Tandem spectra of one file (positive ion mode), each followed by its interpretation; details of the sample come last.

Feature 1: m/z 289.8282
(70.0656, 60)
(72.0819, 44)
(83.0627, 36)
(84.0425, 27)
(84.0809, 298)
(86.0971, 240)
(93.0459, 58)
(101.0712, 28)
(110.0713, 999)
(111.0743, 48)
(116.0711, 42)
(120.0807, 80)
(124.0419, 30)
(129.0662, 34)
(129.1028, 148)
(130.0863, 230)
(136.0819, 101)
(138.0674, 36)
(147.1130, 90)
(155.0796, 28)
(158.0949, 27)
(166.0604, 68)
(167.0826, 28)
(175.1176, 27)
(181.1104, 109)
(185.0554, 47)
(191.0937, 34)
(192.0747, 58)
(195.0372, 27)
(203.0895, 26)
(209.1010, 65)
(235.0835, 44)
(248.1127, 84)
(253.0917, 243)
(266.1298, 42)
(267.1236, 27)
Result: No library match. No formula scored well. Small ions: 86.0971 C5H12N+, 84.0809 C5H10N+, 70.0656 C4H8N+. Possible markers: 86.0971 (leucine or isoleucine immonium), 84.0809 (lysine or pipecolate immonium). Eluted at 143 s.

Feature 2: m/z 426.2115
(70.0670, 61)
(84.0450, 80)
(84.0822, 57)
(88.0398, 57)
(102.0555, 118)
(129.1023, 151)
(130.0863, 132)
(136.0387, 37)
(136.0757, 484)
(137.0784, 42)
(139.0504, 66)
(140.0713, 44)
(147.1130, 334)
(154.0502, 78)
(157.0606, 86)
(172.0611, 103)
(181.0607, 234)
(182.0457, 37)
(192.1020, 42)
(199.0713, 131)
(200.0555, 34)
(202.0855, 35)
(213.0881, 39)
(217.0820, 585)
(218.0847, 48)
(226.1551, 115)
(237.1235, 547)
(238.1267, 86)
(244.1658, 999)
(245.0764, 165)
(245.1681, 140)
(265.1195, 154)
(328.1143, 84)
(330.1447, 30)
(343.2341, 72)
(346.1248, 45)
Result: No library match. No formula scored well. Small ions: 154.0502 C7H8NO3+, 102.0555 C4H8NO2+, 84.0450 C4H6NO+. Eluted at 147 s.

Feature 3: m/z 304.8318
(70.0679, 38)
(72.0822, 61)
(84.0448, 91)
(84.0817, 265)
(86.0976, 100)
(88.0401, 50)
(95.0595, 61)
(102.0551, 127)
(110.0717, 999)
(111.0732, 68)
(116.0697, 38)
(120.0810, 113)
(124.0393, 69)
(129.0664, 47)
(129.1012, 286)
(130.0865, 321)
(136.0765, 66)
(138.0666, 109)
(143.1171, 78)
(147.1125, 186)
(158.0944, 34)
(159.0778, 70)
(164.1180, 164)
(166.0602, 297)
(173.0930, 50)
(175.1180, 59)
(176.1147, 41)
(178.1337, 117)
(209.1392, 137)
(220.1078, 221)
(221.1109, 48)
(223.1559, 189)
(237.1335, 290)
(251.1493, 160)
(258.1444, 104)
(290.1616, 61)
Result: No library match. No formula scored well. Small ions: 102.0551 C4H8NO2+, 84.0817 C5H10N+, 84.0448 C4H6NO+. Possible markers: 84.0817 (lysine or pipecolate immonium). Eluted at 148 s.

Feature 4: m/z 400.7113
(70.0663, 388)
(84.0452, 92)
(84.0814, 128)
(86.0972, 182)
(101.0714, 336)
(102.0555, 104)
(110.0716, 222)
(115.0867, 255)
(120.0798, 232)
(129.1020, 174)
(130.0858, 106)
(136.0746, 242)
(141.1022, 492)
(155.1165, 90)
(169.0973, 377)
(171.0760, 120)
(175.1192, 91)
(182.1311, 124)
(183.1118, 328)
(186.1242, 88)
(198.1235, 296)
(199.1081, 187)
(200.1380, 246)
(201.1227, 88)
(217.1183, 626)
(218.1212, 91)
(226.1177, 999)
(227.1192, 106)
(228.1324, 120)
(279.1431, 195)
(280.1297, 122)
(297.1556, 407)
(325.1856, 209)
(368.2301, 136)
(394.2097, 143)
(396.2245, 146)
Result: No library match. No formula scored well. Small ions: 115.0867 C5H11N2O+, 101.0714 C4H9N2O+, 86.0972 C5H12N+. Possible markers: 86.0972 (leucine or isoleucine immonium). Eluted at 150 s.

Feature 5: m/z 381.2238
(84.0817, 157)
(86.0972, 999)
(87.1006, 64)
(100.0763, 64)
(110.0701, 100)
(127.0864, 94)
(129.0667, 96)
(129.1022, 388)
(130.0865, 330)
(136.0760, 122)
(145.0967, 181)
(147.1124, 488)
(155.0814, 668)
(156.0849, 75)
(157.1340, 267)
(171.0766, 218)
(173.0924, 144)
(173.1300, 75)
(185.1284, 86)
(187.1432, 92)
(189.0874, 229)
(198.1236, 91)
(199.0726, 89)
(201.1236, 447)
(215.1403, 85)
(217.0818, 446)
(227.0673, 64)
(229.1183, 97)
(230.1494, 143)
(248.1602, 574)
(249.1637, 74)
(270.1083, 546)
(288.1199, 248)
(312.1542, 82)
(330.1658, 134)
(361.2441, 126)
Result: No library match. No formula scored well. Small ions: 157.1340 C8H17N2O+, 130.0865 C6H12NO2+, 86.0972 C5H12N+. Possible markers: 86.0972 (leucine or isoleucine immonium). Eluted at 154 s.

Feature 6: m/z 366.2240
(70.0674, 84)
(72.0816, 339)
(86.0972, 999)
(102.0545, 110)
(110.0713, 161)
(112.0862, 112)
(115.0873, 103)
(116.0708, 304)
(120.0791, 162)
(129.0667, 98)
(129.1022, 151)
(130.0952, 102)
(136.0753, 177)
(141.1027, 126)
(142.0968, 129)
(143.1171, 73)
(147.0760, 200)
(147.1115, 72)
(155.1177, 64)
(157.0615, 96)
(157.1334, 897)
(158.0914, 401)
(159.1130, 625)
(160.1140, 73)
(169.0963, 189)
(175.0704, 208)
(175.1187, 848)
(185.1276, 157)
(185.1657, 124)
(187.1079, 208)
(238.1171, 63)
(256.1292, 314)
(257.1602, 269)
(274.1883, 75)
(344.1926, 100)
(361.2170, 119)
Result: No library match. No formula scored well. Small ions: 116.0708 C5H10NO2+, 86.0972 C5H12N+, 72.0816 C4H10N+. Possible markers: 86.0972 (leucine or isoleucine immonium). Eluted at 155 s.

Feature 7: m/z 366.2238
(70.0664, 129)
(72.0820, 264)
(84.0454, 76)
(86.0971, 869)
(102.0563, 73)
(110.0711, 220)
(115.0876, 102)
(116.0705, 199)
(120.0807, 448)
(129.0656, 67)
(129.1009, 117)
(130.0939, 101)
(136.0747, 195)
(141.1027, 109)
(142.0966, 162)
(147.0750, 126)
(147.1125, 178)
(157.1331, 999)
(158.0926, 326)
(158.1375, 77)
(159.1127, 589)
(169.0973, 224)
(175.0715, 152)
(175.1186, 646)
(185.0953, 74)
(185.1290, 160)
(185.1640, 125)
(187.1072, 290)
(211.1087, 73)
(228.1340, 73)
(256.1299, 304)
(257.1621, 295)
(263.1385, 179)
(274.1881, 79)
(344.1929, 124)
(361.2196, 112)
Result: Best ion formula, uncertain: C20H32NO5+. This spectrum alone may not be enough to confirm it. Eluted at 159 s.

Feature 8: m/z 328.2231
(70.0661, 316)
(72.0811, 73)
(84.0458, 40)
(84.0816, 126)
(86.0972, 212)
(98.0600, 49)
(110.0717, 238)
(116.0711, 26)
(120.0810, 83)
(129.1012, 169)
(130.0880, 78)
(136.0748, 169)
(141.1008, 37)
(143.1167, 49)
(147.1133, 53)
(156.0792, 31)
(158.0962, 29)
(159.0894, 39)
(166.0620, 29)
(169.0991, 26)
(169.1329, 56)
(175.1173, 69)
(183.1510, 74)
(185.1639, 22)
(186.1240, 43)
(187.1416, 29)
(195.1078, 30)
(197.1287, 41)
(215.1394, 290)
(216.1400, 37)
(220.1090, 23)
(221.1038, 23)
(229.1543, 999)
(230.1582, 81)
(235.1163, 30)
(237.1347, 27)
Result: [M+H]+ of C16H29N3O4; a weak lead is CCC(C)C(NC(=O)C1CCCN1C(=O)C(N)C(C)C)C(=O)O or something close to it. Eluted at 159 s.
Ranked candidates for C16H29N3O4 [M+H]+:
  CCC(C)C(NC(=O)C1CCCN1C(=O)C(N)C(C)C)C(=O)O (32%)
  Diprotin B, CC(C)CC(NC(=O)C1CCCN1C(=O)C(N)C(C)C)C(=O)O (21%)
  Ile-Pro-Val, CCC(C)C(N)C(=O)N1CCCC1C(=O)NC(C(=O)O)C(C)C (4%)
  none of these (43%)

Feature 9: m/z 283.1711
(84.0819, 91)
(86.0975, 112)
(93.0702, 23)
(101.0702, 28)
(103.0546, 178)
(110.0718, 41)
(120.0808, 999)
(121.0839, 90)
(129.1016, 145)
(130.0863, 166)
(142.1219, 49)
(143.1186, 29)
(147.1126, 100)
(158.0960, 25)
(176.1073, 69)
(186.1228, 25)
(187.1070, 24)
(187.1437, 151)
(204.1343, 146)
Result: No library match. No formula scored well. Small ions: 103.0546 C8H7+. Eluted at 162 s.

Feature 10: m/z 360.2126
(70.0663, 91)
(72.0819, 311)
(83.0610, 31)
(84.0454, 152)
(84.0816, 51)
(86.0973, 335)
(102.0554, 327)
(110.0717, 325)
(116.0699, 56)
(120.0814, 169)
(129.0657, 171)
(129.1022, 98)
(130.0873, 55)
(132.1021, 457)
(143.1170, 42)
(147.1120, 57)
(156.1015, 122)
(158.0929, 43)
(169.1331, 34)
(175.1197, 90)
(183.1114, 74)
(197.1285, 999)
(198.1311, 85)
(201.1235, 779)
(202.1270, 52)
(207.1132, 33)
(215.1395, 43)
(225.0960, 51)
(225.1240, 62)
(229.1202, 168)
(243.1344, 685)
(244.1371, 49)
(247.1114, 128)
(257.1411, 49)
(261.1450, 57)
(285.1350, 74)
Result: [M+H]+ of C16H29N3O6; a weak lead is Glu-Leu-Val, CC(C)CC(NC(=O)C(N)CCC(=O)O)C(=O)NC(C(=O)O)C(C)C or something close to it. Eluted at 162 s.
Ranked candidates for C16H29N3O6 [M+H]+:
  Val-Glu-Leu, CC(C)CC(NC(=O)C(CCC(=O)O)NC(=O)C(N)C(C)C)C(=O)O (11%)
  Glu-Leu-Val, CC(C)CC(NC(=O)C(N)CCC(=O)O)C(=O)NC(C(=O)O)C(C)C (6%)
  Val-Glu-Ile, CCC(C)C(NC(=O)C(CCC(=O)O)NC(=O)C(N)C(C)C)C(=O)O (6%)
  Glu-Val-Leu, CC(C)CC(NC(=O)C(NC(=O)C(N)CCC(=O)O)C(C)C)C(=O)O (4%)
  Glu-Ile-Val, CCC(C)C(NC(=O)C(N)CCC(=O)O)C(=O)NC(C(=O)O)C(C)C (3%)
  none of these (70%)

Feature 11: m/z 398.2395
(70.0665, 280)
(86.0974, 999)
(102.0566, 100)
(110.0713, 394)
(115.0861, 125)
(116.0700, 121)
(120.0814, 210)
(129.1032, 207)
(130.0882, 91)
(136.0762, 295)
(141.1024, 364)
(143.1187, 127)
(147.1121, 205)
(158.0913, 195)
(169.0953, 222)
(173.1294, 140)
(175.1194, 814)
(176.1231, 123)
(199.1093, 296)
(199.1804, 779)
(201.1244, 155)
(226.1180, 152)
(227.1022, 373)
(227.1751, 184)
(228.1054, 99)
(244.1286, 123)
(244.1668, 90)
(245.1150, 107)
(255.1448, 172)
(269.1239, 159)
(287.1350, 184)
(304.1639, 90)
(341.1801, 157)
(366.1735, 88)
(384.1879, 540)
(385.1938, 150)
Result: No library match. No formula scored well. Small ions: 143.1187 C7H15N2O+, 115.0861 C5H11N2O+, 86.0974 C5H12N+. Possible markers: 86.0974 (leucine or isoleucine immonium). Eluted at 163 s.

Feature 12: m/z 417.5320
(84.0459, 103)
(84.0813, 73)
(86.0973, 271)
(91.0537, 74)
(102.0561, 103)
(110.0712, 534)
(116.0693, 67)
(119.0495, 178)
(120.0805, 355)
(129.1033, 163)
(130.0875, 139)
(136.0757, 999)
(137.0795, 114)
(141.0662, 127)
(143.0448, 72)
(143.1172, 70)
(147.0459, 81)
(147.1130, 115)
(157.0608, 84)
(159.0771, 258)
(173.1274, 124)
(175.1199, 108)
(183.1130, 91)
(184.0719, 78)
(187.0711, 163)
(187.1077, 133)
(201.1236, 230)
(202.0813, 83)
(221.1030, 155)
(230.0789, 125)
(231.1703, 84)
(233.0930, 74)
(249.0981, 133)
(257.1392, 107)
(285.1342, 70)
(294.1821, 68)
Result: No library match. No formula scored well. Small ions: 91.0537 C7H7+, 86.0973 C5H12N+, 84.0813 C5H10N+. Eluted at 163 s.

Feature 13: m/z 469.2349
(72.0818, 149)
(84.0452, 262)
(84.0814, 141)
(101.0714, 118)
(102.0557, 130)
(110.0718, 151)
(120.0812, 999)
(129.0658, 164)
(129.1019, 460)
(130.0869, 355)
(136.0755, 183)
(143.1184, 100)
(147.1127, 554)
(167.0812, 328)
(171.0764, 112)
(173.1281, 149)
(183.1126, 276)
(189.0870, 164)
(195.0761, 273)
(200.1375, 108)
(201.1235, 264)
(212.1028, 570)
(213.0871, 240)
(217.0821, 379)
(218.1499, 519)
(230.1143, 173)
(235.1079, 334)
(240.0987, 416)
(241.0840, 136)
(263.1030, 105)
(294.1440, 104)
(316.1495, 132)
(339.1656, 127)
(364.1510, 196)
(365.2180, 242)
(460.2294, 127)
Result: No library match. No formula scored well. Small ions: 130.0869 C6H12NO2+, 84.0452 C4H6NO+, 72.0818 C4H10N+. Possible markers: 84.0452 (glutamate or glutamine fragment). Eluted at 163 s.

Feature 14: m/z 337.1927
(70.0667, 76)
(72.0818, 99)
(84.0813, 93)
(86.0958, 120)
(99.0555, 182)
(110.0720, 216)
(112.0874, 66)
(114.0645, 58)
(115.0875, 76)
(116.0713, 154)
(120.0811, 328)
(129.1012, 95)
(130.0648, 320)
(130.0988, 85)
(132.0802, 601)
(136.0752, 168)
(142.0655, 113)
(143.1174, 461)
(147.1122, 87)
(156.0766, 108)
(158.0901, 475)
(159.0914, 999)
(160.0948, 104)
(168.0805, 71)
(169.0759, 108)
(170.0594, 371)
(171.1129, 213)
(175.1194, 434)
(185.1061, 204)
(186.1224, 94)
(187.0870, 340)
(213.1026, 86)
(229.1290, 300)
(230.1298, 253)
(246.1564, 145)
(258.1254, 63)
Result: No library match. No formula scored well. Small ions: 159.0914 C10H11N2+, 132.0802 C9H10N+, 130.0648 C9H8N+. Possible markers: 159.0914 (tryptophan immonium), 130.0648 (indole methylene). Eluted at 164 s.

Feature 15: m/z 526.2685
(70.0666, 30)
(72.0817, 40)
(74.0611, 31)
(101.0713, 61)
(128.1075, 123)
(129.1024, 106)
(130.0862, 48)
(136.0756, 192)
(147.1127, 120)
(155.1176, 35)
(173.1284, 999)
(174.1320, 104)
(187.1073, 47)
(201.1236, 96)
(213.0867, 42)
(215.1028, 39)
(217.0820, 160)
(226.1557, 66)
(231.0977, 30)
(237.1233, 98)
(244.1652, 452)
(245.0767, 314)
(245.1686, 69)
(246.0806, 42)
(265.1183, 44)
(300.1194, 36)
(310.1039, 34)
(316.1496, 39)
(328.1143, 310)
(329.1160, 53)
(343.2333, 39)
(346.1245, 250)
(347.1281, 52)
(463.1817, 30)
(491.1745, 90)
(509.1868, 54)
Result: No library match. No formula scored well. Small ions: 128.1075 C7H14NO+, 101.0713 C4H9N2O+. Eluted at 165 s.

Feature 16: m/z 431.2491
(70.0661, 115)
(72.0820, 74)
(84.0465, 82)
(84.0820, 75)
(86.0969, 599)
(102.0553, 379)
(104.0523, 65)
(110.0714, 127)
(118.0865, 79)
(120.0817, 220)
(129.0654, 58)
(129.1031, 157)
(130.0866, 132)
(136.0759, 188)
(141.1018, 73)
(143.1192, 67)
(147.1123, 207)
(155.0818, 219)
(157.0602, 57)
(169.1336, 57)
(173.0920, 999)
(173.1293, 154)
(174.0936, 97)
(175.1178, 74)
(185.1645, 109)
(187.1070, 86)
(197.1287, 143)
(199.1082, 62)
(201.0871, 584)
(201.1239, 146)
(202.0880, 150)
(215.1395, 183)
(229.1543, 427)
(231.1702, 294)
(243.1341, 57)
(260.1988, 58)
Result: C19H35N4O7+; most likely C19H34N4O7 as [M+H]+. No structure assigned. A better scan would help confirm this. Eluted at 166 s.

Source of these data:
Organism or sample type: Mus musculus
Instrument: impact
Study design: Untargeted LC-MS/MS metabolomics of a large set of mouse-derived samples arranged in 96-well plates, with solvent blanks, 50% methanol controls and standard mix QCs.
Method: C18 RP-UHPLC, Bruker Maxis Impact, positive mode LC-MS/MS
